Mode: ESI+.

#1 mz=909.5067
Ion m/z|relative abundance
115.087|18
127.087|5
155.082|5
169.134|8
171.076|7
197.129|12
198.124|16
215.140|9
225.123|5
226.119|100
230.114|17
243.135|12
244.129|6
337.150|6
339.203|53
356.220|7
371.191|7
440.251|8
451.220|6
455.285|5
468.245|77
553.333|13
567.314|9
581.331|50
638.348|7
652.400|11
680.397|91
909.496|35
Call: By mass alone: 171.076 C7H11N2O3+, 169.134 C9H17N2O+, 155.082 C7H11N2O2+, 127.087 C6H11N2O+, 115.087 C5H11N2O+. Elutes at 258 s.

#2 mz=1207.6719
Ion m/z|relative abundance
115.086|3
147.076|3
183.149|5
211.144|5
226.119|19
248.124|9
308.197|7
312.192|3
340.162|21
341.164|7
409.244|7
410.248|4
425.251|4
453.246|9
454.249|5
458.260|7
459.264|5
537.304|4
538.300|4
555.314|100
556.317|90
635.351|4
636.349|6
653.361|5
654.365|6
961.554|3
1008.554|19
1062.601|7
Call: Best ion formula, uncertain: C54H91N14O17+. Much of the strong signal is not assigned to this ion. Elutes at 258 s.

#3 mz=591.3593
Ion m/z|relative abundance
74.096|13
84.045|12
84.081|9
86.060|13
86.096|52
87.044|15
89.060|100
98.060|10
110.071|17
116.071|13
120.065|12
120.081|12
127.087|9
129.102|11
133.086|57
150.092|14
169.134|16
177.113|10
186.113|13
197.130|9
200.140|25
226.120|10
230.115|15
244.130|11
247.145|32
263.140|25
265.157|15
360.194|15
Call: By mass alone: 169.134 C9H17N2O+, 150.092 C9H12NO+, 129.102 C6H13N2O+, 127.087 C6H11N2O+, 120.081 C8H10N+, 120.065 C4H10NO3+, 116.071 C5H10NO2+, 110.071 C5H8N3+, 98.060 C5H8NO+, 89.060 C4H9O2+, 87.044 C4H7O2+, 86.096 C5H12N+, 86.060 C4H8NO+, 84.081 C5H10N+, 84.045 C4H6NO+, 74.096 C4H12N+. Elutes at 258 s.

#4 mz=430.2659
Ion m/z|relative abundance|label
87.045|12|C4H7O2+
89.060|18|C4H9O2+
103.040|100|C4H7O3+
103.076|2|
133.087|9|
147.066|7|
163.098|2|
Call: [M+NH4]+ of C18H36O10; best candidate, uncertain: CCOC(=O)COCCOCCOCCOCCOCCOCCOCCO. This scan alone may not settle the call. Estimated probability 0.62. Elutes at 258 s.
Candidates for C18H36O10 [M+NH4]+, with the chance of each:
  CCOC(=O)COCCOCCOCCOCCOCCOCCOCCO 62%
  COC(=O)CCOCCOCCOCCOCCOCCOCCOCCO 4%
  none of these 34%

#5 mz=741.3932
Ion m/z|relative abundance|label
86.098|9|
120.083|14|
127.089|16|
155.084|40|
156.087|10|
183.152|41|
184.156|16|
188.147|7|
211.148|8|C16H19+
213.091|10|C14H13O2+
217.137|20|
218.141|11|C11H16N5+
230.118|100|C14H16NO2+
231.121|31|
240.175|10|C17H22N+
245.133|10|C19H17+
252.139|14|C17H18NO+
285.202|7|
302.156|8|C9H24N3O8+
337.230|42|C11H29N8O4+
338.233|38|
365.225|27|
366.229|28|
484.301|21|
485.304|54|
512.296|19|C25H42N3O8+
513.299|55|
595.337|11|
Call: Ion C36H53N8O9+, likely [M+H]+ of C36H52N8O9; structure open. Estimated probability 0.85. Elutes at 259 s.
Candidates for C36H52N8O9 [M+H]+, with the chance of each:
  CCC(C)C(NC(=O)C1CCCN1C(=O)CNC(=O)C1CCCN1C(=O)C(N)Cc1ccccc1)C(=O)N1CCCC1C(=O)NC(CC(N)=O)C(=O)O 47%
  none of these 53%

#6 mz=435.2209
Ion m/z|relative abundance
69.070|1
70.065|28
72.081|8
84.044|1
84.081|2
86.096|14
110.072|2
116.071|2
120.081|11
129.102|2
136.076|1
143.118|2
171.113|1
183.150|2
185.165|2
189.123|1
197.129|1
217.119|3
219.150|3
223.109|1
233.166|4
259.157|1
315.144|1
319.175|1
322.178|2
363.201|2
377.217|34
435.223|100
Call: By mass alone: 143.118 C7H15N2O+, 120.081 C8H10N+, 110.072 C5H8N3+, 86.096 C5H12N+, 84.081 C5H10N+, 72.081 C4H10N+, 70.065 C4H8N+. Candidate ion formulas, none certain: C16H31N6O8+, score 0.17. Elutes at 259 s.

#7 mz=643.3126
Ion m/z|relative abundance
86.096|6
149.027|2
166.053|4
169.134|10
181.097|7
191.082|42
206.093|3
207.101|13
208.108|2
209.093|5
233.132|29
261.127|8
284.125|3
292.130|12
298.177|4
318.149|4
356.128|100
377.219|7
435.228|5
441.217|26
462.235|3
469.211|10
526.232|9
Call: By mass alone: 169.134 C9H17N2O+, 86.096 C5H12N+. Elutes at 260 s.

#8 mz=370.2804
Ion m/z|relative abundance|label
70.065|22|
72.081|2|
86.096|4|
87.044|6|C4H7O2+
89.060|100|C4H9O2+
101.060|7|C5H9O2+
103.075|26|C5H11O2+
116.071|2|
133.086|34|
147.102|16|C7H15O3+
158.118|5|C8H16NO2+
161.118|3|
191.128|3|
205.144|2|
209.139|3|
325.224|6|
Call: Best ion formula, uncertain: C17H40NO7+. Estimated probability 0.77. Elutes at 260 s.

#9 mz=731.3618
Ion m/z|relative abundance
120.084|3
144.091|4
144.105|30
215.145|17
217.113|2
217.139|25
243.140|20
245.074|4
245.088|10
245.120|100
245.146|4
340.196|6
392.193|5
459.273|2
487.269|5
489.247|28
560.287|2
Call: Ion C35H52N7O8S+, likely [M+H]+ of C35H51N7O8S; structure open. The selected precursor is its M+1 isotope peak. Estimated probability 0.71. Elutes at 260 s.

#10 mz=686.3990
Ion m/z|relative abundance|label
112.087|11|C5H10N3+
120.081|2|C8H10N+
127.087|4|C6H11N2O+
140.082|3|C6H10N3O+
154.098|4|C7H12N3O+
155.082|6|C7H11N2O2+
157.109|11|C6H13N4O+
169.108|21|C7H13N4O+
197.103|25|C8H13N4O2+
214.130|4|C8H16N5O2+
217.134|6|C13H17N2O+
229.155|33|C11H21N2O3+
245.129|3|C14H17N2O2+
294.157|2|C13H20N5O3+
302.150|3|C16H20N3O3+
371.208|2|C20H27N4O3+
376.225|2|
399.203|1|C21H27N4O4+
413.230|16|C21H29N6O3+
430.257|5|C21H32N7O3+
441.226|5|
458.252|3|C22H32N7O4+
459.236|2|
476.262|2|C22H34N7O5+
556.288|9|C27H38N7O6+
573.315|18|C27H41N8O6+
669.371|12|C33H49N8O7+ (NH3 lost)
686.397|100|C33H52N9O7+ precursor
Call: Tentatively CCC(C)C(NC(=O)C1CCCN1C(=O)C(Cc1ccccc1)NC(=O)C1CCCN1C(=O)CNC(=O)C(N)CCCNC(=N)N)C(=O)O or a related isomer (C33H51N9O7, [M+H]+). Likely class: Polypeptides. Estimated probability 0.69. Elutes at 260 s.
Candidates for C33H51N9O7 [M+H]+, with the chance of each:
  CCC(C)C(NC(=O)C1CCCN1C(=O)C(Cc1ccccc1)NC(=O)C1CCCN1C(=O)CNC(=O)C(N)CCCNC(=N)N)C(=O)O 69%
  none of these 31%

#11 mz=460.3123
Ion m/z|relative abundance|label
70.065|8|
72.081|2|
87.044|18|C4H7O2+
89.060|100|C4H9O2+
103.075|3|
131.070|4|
133.086|54|
147.102|2|
175.097|3|
177.112|10|C8H17O4+
221.139|3|
385.245|3|
Call: Tentatively OCCOCCOCCOCCOCCCCOCCOCCOCCOCCO or a related isomer (C20H42O10, [M+NH4]+). Likely class: Organooxygen compounds. Estimated probability 0.52. Elutes at 261 s.
Candidates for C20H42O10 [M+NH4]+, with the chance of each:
  OCCOCCOCCOCCOCCCCOCCOCCOCCOCCO 44%
  PEG-10EO, CCOCCOCCOCCOCCOCCOCCOCCOCCOCCO 8%
  none of these 48%

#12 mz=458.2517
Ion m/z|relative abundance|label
70.065|90|C4H8N+
72.081|5|C4H10N+
86.097|13|C5H12N+
87.044|6|C4H7O2+
89.060|19|
101.060|59|C5H9O2+
103.039|29|C4H7O3+
112.087|36|C5H10N3+
115.087|9|C5H11N2O+
117.055|5|C5H9O3+
120.081|5|C8H10N+
127.087|16|C6H11N2O+
133.086|10|
140.082|11|C6H10N3O+
154.098|12|C7H12N3O+
155.082|18|C7H11N2O2+
157.109|39|C6H13N4O+
169.109|64|C7H13N4O+
197.104|68|C8H13N4O2+
214.131|12|C8H16N5O2+
217.134|19|C13H17N2O+
274.156|5|C15H20N3O2+
294.157|5|C13H20N5O3+
310.200|6|
311.184|18|C13H23N6O3+
413.231|17|C21H29N6O3+ (CH3NO lost)
430.258|100|C21H32N7O3+ (CO lost)
458.252|47|C22H32N7O4+ precursor
Call: Best ion formula, uncertain: C22H32N7O4+. Likely class: Carboxylic acids and derivatives. Estimated probability 0.80. Elutes at 261 s.
Candidates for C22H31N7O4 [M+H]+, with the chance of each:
  N=C(N)NCCCC1NC(=O)CNC(=O)C2CCCN2C(=O)C(Cc2ccccc2)NC1=O (in silico) 8%
  N=C(N)NCCCC1NC(=O)C(Cc2ccccc2)NC(=O)C2CCCN2C(=O)CNC1=O (in silico) 4%
  none of these 88%

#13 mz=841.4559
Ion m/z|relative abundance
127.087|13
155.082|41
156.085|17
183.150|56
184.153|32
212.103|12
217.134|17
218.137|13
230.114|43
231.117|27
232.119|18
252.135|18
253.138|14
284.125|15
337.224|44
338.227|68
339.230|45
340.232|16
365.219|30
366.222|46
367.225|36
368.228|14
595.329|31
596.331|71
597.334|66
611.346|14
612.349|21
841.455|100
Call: By mass alone: 155.082 C7H11N2O2+, 127.087 C6H11N2O+. Elutes at 262 s.

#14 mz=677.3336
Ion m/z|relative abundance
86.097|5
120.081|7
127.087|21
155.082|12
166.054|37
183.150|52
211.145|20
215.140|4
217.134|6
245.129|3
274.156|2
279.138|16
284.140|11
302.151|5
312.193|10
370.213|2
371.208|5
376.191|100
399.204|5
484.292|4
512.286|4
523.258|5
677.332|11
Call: By mass alone: 155.082 C7H11N2O2+, 127.087 C6H11N2O+, 120.081 C8H10N+. Elutes at 262 s.

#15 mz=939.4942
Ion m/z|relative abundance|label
120.081|4|C8H10N+
127.086|10|C6H11N2O+
155.081|31|C7H11N2O2+
171.076|5|C7H11N2O3+
183.149|52|C10H19N2O+
211.144|4|C11H19N2O2+
212.103|17|C9H14N3O3+
216.098|4|C8H14N3O4+
217.134|16|C13H17N2O+
226.119|5|C10H16N3O3+
240.171|11|C12H22N3O2+
245.129|14|C14H17N2O2+
252.134|22|C12H18N3O3+
268.166|4|C13H22N3O3+
313.151|10|
314.135|7|C13H20N3O6+
331.161|45|C13H23N4O6+
337.224|89|C17H29N4O3+
365.219|60|
399.204|5|
484.291|6|
512.286|7|
541.300|7|
581.345|11|
609.339|32|
695.371|97|
842.436|5|
939.490|100|C45H67N10O12+ precursor
Call: Ion C45H67N10O12+, likely [M+H]+ of C45H66N10O12; structure open. Estimated probability 0.90. Elutes at 263 s.

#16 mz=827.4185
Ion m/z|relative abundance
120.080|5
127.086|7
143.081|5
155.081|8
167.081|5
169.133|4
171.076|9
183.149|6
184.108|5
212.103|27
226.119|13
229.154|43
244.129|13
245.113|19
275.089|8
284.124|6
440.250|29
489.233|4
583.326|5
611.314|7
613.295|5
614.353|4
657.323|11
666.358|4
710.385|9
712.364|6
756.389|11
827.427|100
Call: By mass alone: 171.076 C7H11N2O3+, 167.081 C8H11N2O2+, 143.081 C6H11N2O2+, 120.080 C8H10N+. Elutes at 264 s.

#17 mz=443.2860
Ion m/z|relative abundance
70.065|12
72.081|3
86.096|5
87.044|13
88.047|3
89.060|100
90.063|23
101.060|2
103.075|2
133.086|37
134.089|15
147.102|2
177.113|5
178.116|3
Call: By mass alone: 89.060 C4H9O2+, 87.044 C4H7O2+, 86.096 C5H12N+, 70.065 C4H8N+. Elutes at 265 s.

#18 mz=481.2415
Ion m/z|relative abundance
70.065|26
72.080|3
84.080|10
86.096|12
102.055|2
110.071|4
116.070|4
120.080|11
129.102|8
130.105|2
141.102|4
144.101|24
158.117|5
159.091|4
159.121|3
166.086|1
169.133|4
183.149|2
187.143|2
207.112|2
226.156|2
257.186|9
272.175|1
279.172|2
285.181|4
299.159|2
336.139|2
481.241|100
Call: By mass alone: 159.091 C10H11N2+, 120.080 C8H10N+, 116.070 C5H10NO2+, 110.071 C5H8N3+, 102.055 C4H8NO2+, 86.096 C5H12N+, 84.080 C5H10N+, 72.080 C4H10N+, 70.065 C4H8N+. Candidate ion formulas, none certain: C21H33N6O7+, score 0.12. Elutes at 265 s.

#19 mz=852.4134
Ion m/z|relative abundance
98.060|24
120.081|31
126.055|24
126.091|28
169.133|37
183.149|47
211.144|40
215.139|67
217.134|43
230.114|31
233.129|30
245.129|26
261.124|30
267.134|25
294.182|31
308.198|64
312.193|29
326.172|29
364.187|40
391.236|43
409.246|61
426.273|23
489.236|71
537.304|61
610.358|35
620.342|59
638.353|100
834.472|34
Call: By mass alone: 169.133 C9H17N2O+, 126.091 C7H12NO+, 126.055 C6H8NO2+, 120.081 C8H10N+. Elutes at 266 s.

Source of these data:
Species: Escherichia coli
Instrument: Orbitrap ID-X
Preparation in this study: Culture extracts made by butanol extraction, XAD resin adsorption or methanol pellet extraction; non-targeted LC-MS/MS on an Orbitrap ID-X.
Medium: M20
Extract: XAD resin
Method: Orbitrap ID-X LC-MS/MS
Study: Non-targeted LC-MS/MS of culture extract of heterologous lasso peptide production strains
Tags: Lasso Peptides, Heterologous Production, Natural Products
